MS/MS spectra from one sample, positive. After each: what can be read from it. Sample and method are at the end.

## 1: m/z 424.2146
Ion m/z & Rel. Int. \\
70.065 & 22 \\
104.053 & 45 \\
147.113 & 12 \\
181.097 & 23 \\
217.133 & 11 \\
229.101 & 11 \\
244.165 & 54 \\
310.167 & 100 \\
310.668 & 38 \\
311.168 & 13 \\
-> Fragments with one fitting formula: 147.113 C6H15N2O2+, 70.065 C4H8N+. Often a marker: 70.065 (proline immonium); isomers are possible. Retention time: 142 s.

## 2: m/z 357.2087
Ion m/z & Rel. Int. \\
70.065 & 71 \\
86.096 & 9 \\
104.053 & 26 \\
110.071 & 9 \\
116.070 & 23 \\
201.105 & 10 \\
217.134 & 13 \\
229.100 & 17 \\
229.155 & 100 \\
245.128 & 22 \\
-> Fragments with one fitting formula: 116.070 C5H10NO2+, 110.071 C5H8N3+, 86.096 C5H12N+, 70.065 C4H8N+. Often a marker: 70.065 (proline immonium); isomers are possible. Retention time: 143 s.

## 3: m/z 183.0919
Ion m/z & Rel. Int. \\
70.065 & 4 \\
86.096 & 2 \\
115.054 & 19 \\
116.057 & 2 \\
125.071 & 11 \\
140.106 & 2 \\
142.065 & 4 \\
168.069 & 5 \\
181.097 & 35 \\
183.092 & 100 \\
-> [M+H]+ of C12H10N2: Harman, Cc1nccc2c1[nH]c1ccccc12. Retention time: 157 s.

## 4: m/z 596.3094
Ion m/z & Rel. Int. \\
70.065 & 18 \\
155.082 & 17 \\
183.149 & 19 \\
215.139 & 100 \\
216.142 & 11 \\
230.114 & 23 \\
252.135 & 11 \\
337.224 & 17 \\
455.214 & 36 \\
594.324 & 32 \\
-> Fragments with one fitting formula: 155.082 C7H11N2O2+, 70.065 C4H8N+. Often a marker: 70.065 (proline immonium); isomers are possible. Retention time: 181 s.

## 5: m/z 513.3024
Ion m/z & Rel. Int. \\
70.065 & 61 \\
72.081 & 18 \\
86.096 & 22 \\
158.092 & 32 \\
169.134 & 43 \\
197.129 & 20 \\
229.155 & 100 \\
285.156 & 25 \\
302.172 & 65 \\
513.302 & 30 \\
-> Likely formula C23H40N6O7 ([M+H]+, ion C23H41N6O7+). (p = 0.87). Retention time: 183 s.
Candidates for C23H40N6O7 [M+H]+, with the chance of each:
  CCC(C)C(NC(=O)C1CCCN1C(=O)C(NC(=O)C(C)NC(=O)C(N)CC(N)=O)C(C)C)C(=O)O (in silico), p=0.10
  CC(C)CC(NC(=O)C1CCCN1C(=O)C(NC(=O)C(C)NC(=O)C(N)CC(N)=O)C(C)C)C(=O)O (in silico), p=0.04
  none of these, p=0.86
Peaks:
  513.302 precursor
  302.172 C13H24N3O5+
  285.156 C12H21N4O4+
  229.155 C11H21N2O3+
  197.129 C10H17N2O2+
  169.134 C9H17N2O+
  158.092 C6H12N3O2+
  86.096 C5H12N+
  72.081 C4H10N+
  70.065 C4H8N+

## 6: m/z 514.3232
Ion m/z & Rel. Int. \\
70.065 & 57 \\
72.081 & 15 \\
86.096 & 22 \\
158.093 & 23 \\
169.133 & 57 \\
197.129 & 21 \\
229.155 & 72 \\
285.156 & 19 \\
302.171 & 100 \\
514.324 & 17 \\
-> Fragments with one fitting formula: 169.133 C9H17N2O+, 86.096 C5H12N+, 72.081 C4H10N+, 70.065 C4H8N+. Often a marker: 86.096 (leucine or isoleucine immonium), 70.065 (proline immonium); isomers are possible. Retention time: 187 s.

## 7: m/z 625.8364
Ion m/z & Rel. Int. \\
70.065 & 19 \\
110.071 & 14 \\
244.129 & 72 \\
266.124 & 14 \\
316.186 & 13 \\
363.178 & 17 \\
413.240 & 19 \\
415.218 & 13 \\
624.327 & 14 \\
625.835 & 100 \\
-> Fragments with one fitting formula: 110.071 C5H8N3+, 70.065 C4H8N+. Often a marker: 110.071 (histidine immonium), 70.065 (proline immonium); isomers are possible. Retention time: 200 s.

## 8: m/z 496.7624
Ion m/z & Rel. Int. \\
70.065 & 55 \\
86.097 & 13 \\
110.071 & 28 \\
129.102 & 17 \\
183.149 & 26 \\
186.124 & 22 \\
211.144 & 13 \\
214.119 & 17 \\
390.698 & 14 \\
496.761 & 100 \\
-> Fragments with one fitting formula: 129.102 C6H13N2O+, 110.071 C5H8N3+, 86.097 C5H12N+, 70.065 C4H8N+. Often a marker: 110.071 (histidine immonium), 86.097 (leucine or isoleucine immonium), 70.065 (proline immonium); isomers are possible. Retention time: 201 s.

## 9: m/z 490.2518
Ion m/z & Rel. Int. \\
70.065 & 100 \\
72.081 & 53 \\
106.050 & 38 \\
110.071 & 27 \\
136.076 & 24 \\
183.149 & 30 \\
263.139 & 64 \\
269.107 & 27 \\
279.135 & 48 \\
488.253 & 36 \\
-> Fragments with one fitting formula: 136.076 C8H10NO+, 110.071 C5H8N3+, 106.050 C3H8NO3+, 72.081 C4H10N+, 70.065 C4H8N+. Often a marker: 136.076 (tyrosine immonium), 110.071 (histidine immonium), 70.065 (proline immonium); isomers are possible. Retention time: 204 s.

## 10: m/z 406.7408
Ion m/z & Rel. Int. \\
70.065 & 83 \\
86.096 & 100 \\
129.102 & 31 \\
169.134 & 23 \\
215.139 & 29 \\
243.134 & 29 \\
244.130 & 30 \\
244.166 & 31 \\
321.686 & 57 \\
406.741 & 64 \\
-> Fragments with one fitting formula: 169.134 C9H17N2O+, 129.102 C6H13N2O+, 86.096 C5H12N+, 70.065 C4H8N+. Often a marker: 86.096 (leucine or isoleucine immonium), 70.065 (proline immonium); isomers are possible. Retention time: 206 s.

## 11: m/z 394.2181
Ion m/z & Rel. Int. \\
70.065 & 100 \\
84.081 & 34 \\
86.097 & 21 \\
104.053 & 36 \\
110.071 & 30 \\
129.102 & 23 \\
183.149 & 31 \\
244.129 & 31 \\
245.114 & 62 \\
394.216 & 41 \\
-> Fragments with one fitting formula: 129.102 C6H13N2O+, 110.071 C5H8N3+, 86.097 C5H12N+, 84.081 C5H10N+, 70.065 C4H8N+. Often a marker: 110.071 (histidine immonium), 86.097 (leucine or isoleucine immonium), 84.081 (lysine or pipecolate immonium); isomers are possible. Retention time: 208 s.

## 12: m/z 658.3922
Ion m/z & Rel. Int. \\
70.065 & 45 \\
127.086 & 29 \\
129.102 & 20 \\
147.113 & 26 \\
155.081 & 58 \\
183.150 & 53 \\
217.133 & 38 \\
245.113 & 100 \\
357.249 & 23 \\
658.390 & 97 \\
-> Tentative composition C33H52N7O7+. (p = 0.58). Retention time: 215 s.
Peaks:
  658.390 precursor
  357.249 C17H33N4O4+
  245.113 C10H17N2O5+
  217.133 C13H17N2O+
  155.081 C7H11N2O2+
  147.113 C6H15N2O2+
  129.102 C6H13N2O+
  127.086 C6H11N2O+
  70.065 C4H8N+

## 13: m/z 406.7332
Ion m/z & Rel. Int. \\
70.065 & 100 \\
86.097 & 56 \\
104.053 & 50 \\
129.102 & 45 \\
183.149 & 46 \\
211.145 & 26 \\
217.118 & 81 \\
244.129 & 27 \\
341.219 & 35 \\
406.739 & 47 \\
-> Fragments with one fitting formula: 129.102 C6H13N2O+, 86.097 C5H12N+, 70.065 C4H8N+. Often a marker: 86.097 (leucine or isoleucine immonium), 70.065 (proline immonium); isomers are possible. Retention time: 226 s.

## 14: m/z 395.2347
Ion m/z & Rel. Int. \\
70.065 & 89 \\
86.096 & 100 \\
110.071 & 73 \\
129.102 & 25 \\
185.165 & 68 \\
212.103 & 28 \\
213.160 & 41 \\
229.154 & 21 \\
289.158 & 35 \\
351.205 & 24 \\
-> Fragments with one fitting formula: 129.102 C6H13N2O+, 110.071 C5H8N3+, 86.096 C5H12N+, 70.065 C4H8N+. Often a marker: 110.071 (histidine immonium), 86.096 (leucine or isoleucine immonium), 70.065 (proline immonium); isomers are possible. Retention time: 229 s.

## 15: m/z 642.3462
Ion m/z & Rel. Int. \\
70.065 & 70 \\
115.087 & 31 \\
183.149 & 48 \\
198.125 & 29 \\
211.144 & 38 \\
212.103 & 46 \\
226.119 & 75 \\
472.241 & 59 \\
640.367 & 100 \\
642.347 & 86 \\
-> Likely formula C28H47N7O10 ([M+H]+, ion C28H48N7O10+). (p = 0.89). Retention time: 231 s.
Peaks:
  642.347 precursor
  472.241 C20H34N5O8+ (C8H14N2O2 lost)
  226.119 C10H16N3O3+
  212.103 C9H14N3O3+
  211.144 C11H19N2O2+
  115.087 C5H11N2O+
  70.065 C4H8N+

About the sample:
Organism or sample type: Burkholderia
Acquired on: impact
Extract: solid-phase extraction
Medium: LB
Strain: Burkholderia cenocepacia K56-2
Genotype: hmgA variant
Data set: Burkholderia trimethoprim LB
Accession: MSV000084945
